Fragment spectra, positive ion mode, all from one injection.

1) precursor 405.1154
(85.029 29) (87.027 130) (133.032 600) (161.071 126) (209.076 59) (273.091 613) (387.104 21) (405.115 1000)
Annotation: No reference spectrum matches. Tentative formulas, best first: C18H22N4O3PS+ (89% of fragment height); C16H25N2O6S2+ (86% of fragment height); C19H22ClN4O2S+ (89% of fragment height). Eluted at 214 s.

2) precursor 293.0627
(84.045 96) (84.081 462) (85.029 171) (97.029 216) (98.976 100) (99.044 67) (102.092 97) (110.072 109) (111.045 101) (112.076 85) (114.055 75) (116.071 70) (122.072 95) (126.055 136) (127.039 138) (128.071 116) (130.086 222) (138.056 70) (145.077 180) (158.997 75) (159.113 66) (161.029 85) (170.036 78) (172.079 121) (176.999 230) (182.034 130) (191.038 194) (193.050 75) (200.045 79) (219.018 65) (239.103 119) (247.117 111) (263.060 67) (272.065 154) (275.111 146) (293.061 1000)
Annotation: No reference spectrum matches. No confident formula. Small ions: 127.039 C6H7O3+, 114.055 C5H8NO2+, 111.045 C6H7O2+, 99.044 C5H7O2+, 97.029 C5H5O2+, 85.029 C4H5O2+, 84.081 C5H10N+, 84.045 C4H6NO+. Often a marker: 84.081 (lysine or pipecolate immonium), 84.045 (glutamate or glutamine fragment); isomers are possible. Eluted at 24 s.

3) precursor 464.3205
(75.027 815) [C3H7S+] (85.066 32) (92.053 221) [C3H10NS+] (126.091 31) (133.101 50) [C10H13+] (147.117 33) (159.118 91) [C12H15+] (165.039 32) (174.095 107) [C8H16NOS+] (199.148 68) [C15H19+] (209.134 103) [C16H17+] (211.148 44) [C16H19+] (213.165 113) [C16H21+] (227.143 64) [C16H19O+] (227.180 82) [C17H23+] (229.159 35) (237.165 52) [C18H21+] (284.981 36) (310.170 41) (319.244 152) [C24H31+] (337.253 458) [C24H33O+] (380.295 80) [C26H38NO+ loss of CH8O2S] (428.299 1000) [C27H42NOS+ loss of 2 H2O] (446.310 137) [C27H44NO2S+ loss of H2O]
Annotation: [M+H-H2O]+ of C27H47NO4S; best candidate, uncertain: CSCCNC(=O)CCC(C)C1CCC2C3C(O)CC4CC(O)CCC4(C)C3CC(O)C12C. Class: Steroids and steroid derivatives. Eluted at 407 s.
Possible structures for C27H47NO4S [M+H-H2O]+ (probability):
- CSCCNC(=O)CCC(C)C1CCC2C3C(O)CC4CC(O)CCC4(C)C3CC(O)C12C: 55%
- CSCCNC(=O)CCC(C)C1CCC2C3C(O)C(O)C4CC(O)CCC4(C)C3CCC12C: 9%
- not listed: 36%

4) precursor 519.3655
(396.230 36) (414.239 97) (432.249 135) (450.262 114) (468.272 115) (496.266 61) (501.356 688) [C29H50NaO5+ loss of H2O] (519.367 1000) [C29H52NaO6+ (precursor)]
Annotation: Ion formula probably C29H52NaO6+. Eluted at 482 s.
Possible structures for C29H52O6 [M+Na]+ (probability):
- CCC(CCC(C)C1C(O)C(O)C2C1(C)CCC1C3(C)CCC(O)CC3C(O)CC12O)C(C)CO: 36%
- not listed: 64%

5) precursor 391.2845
(81.071 67) [C6H9+] (93.071 55) [C7H9+] (95.086 92) [C7H11+] (105.070 77) [C8H9+] (107.086 110) [C8H11+] (109.102 76) [C8H13+] (119.086 86) [C9H11+] (121.101 94) [C9H13+] (133.101 93) [C10H13+] (135.117 101) [C10H15+] (145.101 135) [C11H13+] (147.117 223) [C11H15+] (149.024 608) [C8H5O3+] (149.133 110) [C11H17+] (159.117 141) [C12H15+] (161.133 227) [C12H17+] (163.148 47) [C12H19+] (173.132 55) [C13H17+] (175.149 60) [C13H19+] (185.132 55) [C14H17+] (187.148 53) [C14H19+] (199.149 145) [C15H19+] (201.164 125) [C15H21+] (211.149 53) [C16H19+] (213.164 135) [C16H21+] (215.180 249) [C16H23+] (245.154 54) [C16H21O2+] (255.174 74) (259.170 77) [C17H23O2+] (309.258 501) [C23H33+ loss of CH6O4] (319.243 126) [C24H31+ loss of H8O4] (327.268 599) [C23H35O+ loss of CH2O2 + H2O] (337.253 386) [C24H33O+ loss of 3 H2O] (355.263 1000) [C24H35O2+ loss of 2 H2O] (373.274 525) [C24H37O3+ loss of H2O] (391.284 49) [C24H39O4+ (precursor)]
Annotation: Likely 12-Ketolithocholic acid, CC(CCC(=O)O)C1CCC2C3CCC4CC(O)CCC4(C)C3CC(=O)C12C or a close isomer (C24H38O4, [M+H]+). Class: Steroids and steroid derivatives. Eluted at 481 s.
Possible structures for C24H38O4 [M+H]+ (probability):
- 12-Ketolithocholic acid, CC(CCC(=O)O)C1CCC2C3CCC4CC(O)CCC4(C)C3CC(=O)C12C: 28%
- 3beta-Hydroxy-11-oxo-5beta-cholan-24-oic Acid, CC(CCC(=O)O)C1CCC2C3CCC4CC(O)CCC4(C)C3C(=O)CC12C: 12%
- 3alpha,7beta-Dihydroxy-5beta-chol-22-en-24-oic Acid, CC(C=CC(=O)O)C1CCC2C3C(O)CC4CC(O)CCC4(C)C3CCC12C: 6%
- 7beta-Hydroxy-12-oxo-5beta-cholan-24-oic Acid, CC(CCC(=O)O)C1CCC2C3C(O)CC4CCCCC4(C)C3CC(=O)C12C: 5%
- not listed: 49%

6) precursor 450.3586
(81.070 38) (95.086 43) [C7H11+] (105.070 33) (107.086 46) [C8H11+] (119.086 35) (131.086 31) (145.101 63) [C11H13+] (147.117 36) (157.101 31) (159.117 109) [C12H15+] (171.117 31) (199.148 34) (213.163 92) (227.180 53) [C17H23+] (241.195 56) [C18H25+] (255.211 57) (355.263 42) [C24H35O2+ loss of C3H13NO2] (379.298 39) (397.310 1000) [C27H41O2+ loss of 2 H2O + NH3] (415.320 290) [C27H43O3+ loss of H2O + NH3]
Annotation: Likely formula C27H44O4 ([M+NH4]+, ion C27H48NO4+). Class: Steroids and steroid derivatives. Eluted at 460 s.
Possible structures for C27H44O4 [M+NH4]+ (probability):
- 3beta,7alpha-Dihydroxy-5-cholestenoate, CC(CCCC(C)C1CCC2C3C(O)C=C4CC(O)CCC4(C)C3CCC12C)C(=O)O: 17%
- CC(CCCC(C)C1CCC2C3=CCC4CC(O)CCC4(C)C3CC(O)C21C)C(=O)O (in silico): 3%
- not listed: 80%

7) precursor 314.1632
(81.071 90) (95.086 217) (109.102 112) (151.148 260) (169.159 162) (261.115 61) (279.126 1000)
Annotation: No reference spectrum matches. Tentative formulas, best first: C12H28NO6S+ (93% of fragment height); C14H25N3O3P+ (93% of fragment height). Losses from the precursor: H2O + NH3 to 279.126. Small ions: 151.148 C11H19+, 109.102 C8H13+, 95.086 C7H11+, 81.071 C6H9+. Eluted at 250 s.

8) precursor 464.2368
(93.899 12) (137.022 13) [C5H6NaO3+] (138.053 57) [C5H9NNaO2+] (140.069 25) [C5H11NNaO2+] (236.061 23) (237.123 23) [C10H18N2NaO3+] (249.121 21) [C11H18N2NaO3+] (250.105 30) (253.153 84) [C11H22N2NaO3+] (254.071 48) (268.115 121) (310.120 22) (321.179 94) [C15H26N2NaO4+] (331.225 14) (341.115 52) (349.172 30) (350.206 155) [C16H29N3NaO4+] (359.128 257) (367.184 250) [C16H28N2NaO6+ loss of C5H7NO] (377.137 73) (382.142 15) (464.237 1000) [C21H35N3NaO7+ (precursor)]
Annotation: Likely formula C21H35N3O7 ([M+Na]+, ion C21H35N3NaO7+). Class: Carboxylic acids and derivatives. Eluted at 292 s.
Possible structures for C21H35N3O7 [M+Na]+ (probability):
- CC(C)CC(NC(=O)CCCC(=O)O)C(=O)NC(C(=O)N1CCCC1C(=O)O)C(C)C (in silico): 17%
- COC(=O)CCC(=O)NC(CC(C)C)C(=O)NC(C(=O)N1CCCC1C(=O)O)C(C)C: 4%
- CCC(C)C(NC(=O)CCCC(=O)O)C(=O)NC(C(=O)N1CCCC1C(=O)O)C(C)C (in silico): 3%
- not listed: 76%

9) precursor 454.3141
(82.945 20) (113.021 53) [C3H6NaO3+] (180.063 31) [C7H11NNaO3+] (184.868 21) (310.204 32) (322.272 391) [C18H37NNaO2+] (364.282 635) [C20H39NNaO3+ loss of C3H6O3] (394.294 93) [C21H41NNaO4+ loss of C2H4O2] (413.266 106) (418.292 77) (454.314 1000) [C23H45NNaO6+ (precursor)]
Annotation: Likely formula C23H45NO6 ([M+Na]+, ion C23H45NNaO6+). This ion alone may not settle the call. Eluted at 526 s.

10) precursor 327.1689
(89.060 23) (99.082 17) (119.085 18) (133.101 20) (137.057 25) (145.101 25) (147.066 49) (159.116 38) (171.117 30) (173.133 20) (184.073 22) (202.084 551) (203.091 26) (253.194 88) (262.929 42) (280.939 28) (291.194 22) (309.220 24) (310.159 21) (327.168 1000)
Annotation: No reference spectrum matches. No confident formula. Small ions: 171.117 C13H15+, 147.066 C6H11O4+. Eluted at 362 s.

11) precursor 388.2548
(87.045 40) [C4H7O2+] (89.060 1000) [C4H9O2+ (*CCOCCO)] (116.071 44) (132.066 65) (133.086 637) [C6H13O3+ (*CCOCCOCCO)] (177.112 212) [C8H17O4+ (*CCOCCOCCOCCO)] (221.139 32) (245.150 41) (283.176 31) (327.201 38) (371.229 256) [C16H35O9+ loss of NH3]
Annotation: [M+NH4]+ of C16H34O9, probably Octaethylene glycol, OCCOCCOCCOCCOCCOCCOCCOCCO. Class: Organooxygen compounds. Eluted at 212 s.
Possible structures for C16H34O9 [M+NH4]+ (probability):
- Octaethylene glycol, OCCOCCOCCOCCOCCOCCOCCOCCO: 90%
- not listed: 10%

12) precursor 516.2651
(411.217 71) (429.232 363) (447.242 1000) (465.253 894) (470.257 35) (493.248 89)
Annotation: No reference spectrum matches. Tentative formulas, best first: C25H42NO8S+ (67% of fragment height). Eluted at 503 s.

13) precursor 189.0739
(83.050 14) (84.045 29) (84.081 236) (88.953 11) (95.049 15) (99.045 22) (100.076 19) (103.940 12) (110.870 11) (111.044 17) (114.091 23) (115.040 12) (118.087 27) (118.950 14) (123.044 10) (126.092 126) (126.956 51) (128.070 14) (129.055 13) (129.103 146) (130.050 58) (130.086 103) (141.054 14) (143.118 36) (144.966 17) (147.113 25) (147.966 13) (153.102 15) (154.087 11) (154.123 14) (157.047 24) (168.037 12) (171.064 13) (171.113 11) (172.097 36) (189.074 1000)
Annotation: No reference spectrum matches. No confident formula. Losses from the precursor: CH4O to 157.047. Small ions: 130.050 C5H8NO3+, 115.040 C5H7O3+, 84.081 C5H10N+, 84.045 C4H6NO+. Often a marker: 84.081 (lysine or pipecolate immonium); isomers are possible. Eluted at 28 s.

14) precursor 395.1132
(95.050 39) (107.050 893) [C7H7O+] (123.045 67) [C7H7O2+] (139.039 571) [C7H7O3+] (149.024 77) [C8H5O3+] (153.019 170) [C7H5O4+] (163.039 39) (165.018 919) [C8H5O4+] (179.034 235) [C9H7O4+] (183.029 697) [C8H7O5+] (195.029 153) [C9H7O5+] (215.071 87) [C13H11O3+] (226.122 50) (243.065 151) [C14H11O4+] (255.065 131) [C15H11O4+] (259.061 38) (271.061 104) [C15H11O5+] (273.077 31) (289.071 249) [C15H13O6+] (301.036 33) (301.071 1000) [C16H13O6+ loss of C6H6O] (310.147 47) (310.179 40) (359.223 32)
Annotation: Likely formula C22H18O7 ([M+H]+, ion C22H19O7+). Class: Diarylheptanoids. Eluted at 423 s.
Possible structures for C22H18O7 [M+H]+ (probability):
- O=C1c2c(O)cc(O)c(Cc3ccccc3O)c2OC(c2ccc(O)cc2)C1O (in silico): 11%
- Gericudranin E, O=C1c2c(cc(O)c(Cc3ccc(O)cc3)c2O)OC(c2ccc(O)cc2)C1O: 4%
- O=C1c2c(cc(O)c(Cc3ccccc3O)c2O)OC(c2ccc(O)cc2)C1O (in silico): 3%
- not listed: 82%

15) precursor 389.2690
(81.071 192) [C6H9+] (93.070 100) [C7H9+] (95.086 153) [C7H11+] (105.070 88) [C8H9+] (107.086 88) [C8H11+] (109.102 77) [C8H13+] (119.086 84) [C9H11+] (121.102 84) [C9H13+] (131.086 110) [C10H11+] (133.101 114) [C10H13+] (135.117 157) [C10H15+] (143.086 72) [C11H11+] (145.101 130) [C11H13+] (147.117 151) [C11H15+] (149.133 90) [C11H17+] (157.102 226) [C12H13+] (159.117 188) [C12H15+] (161.133 105) [C12H17+] (171.117 81) [C13H15+] (173.133 90) [C13H17+] (175.112 93) [C12H15O+] (183.117 68) [C14H15+] (185.133 74) [C14H17+] (189.128 78) [C13H17O+] (195.138 70) [C12H19O2+] (197.133 75) [C15H17+] (199.149 88) [C15H19+] (211.148 117) [C16H19+] (225.164 84) [C17H21+] (307.241 71) (317.225 75) (335.237 390) [C24H31O+ loss of 3 H2O] (343.263 121) [C23H35O2+ loss of CH2O2] (353.248 1000) [C24H33O2+ loss of 2 H2O] (371.258 409) (389.270 579) [C24H37O4+ (precursor)]
Annotation: Likely CC(CCC(=O)O)C1CCC2C3C(O)C(O)C4CC(O)CCC4(C)C3CC(O)C12C or a close isomer (C24H40O6, [M+H-2H2O]+). Class: Steroids and steroid derivatives. Eluted at 454 s.
Possible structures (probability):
- 3beta,7alpha,12alpha-Trihydroxychol-5-en-24-oic Acid, CC(CCC(=O)O)C1CCC2C3C(O)C=C4CC(O)CCC4(C)C3CC(O)C12C as [M+H-H2O]+: 11%
- CC(CCC(=O)O)C1CCC2C3C(O)C(O)C4CC(O)CCC4(C)C3CC(O)C12C as [M+H-2H2O]+: 5%
- CC(CCC(=O)O)C1CCC2C3C(=O)C(O)C4CC(O)CCC4(C)C3CCC12C as [M+H-H2O]+: 4%
- not listed: 80%

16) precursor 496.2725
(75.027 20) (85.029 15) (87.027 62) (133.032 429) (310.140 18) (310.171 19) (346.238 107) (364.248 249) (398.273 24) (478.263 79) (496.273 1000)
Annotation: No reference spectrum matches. Tentative formulas, best first: C26H42NO6S+ (82% of fragment height). If C26H42NO6S+: main product ions: 478.263 C26H40NO5S+, 398.273 C22H40NO3S+, 364.248 C21H34NO4+, 346.238 C21H32NO3+, 310.171 C13H28NO5S+, 133.032 C5H9O2S+, 87.027 C4H7S+, 75.027 C3H7S+. Losses from the precursor: H2O to 478.263. Eluted at 391 s.

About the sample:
Organism: Mus musculus
MS platform: Q Exactive
Material: feces
Treatment: normal chow diet (control)
Health: healthy
Extract: methanol-water (4:1)
Method: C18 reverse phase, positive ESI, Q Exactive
Time: day 75
Title: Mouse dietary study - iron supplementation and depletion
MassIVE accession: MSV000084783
